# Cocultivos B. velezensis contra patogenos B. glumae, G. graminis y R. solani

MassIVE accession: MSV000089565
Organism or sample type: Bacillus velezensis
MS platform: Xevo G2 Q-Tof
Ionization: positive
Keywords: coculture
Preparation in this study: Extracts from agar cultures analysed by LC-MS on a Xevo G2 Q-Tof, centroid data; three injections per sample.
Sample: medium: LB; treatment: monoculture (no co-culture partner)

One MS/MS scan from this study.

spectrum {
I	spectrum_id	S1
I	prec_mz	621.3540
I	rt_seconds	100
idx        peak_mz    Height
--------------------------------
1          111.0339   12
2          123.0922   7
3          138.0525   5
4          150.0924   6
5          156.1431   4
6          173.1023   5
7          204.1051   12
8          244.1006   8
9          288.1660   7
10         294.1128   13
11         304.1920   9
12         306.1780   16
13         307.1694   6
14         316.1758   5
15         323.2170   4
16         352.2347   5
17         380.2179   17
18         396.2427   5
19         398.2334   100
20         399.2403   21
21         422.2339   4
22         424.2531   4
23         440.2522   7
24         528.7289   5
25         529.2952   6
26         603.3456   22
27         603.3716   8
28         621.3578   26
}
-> By mass alone: 150.0924 C9H12NO+, 123.0922 C7H11N2+.
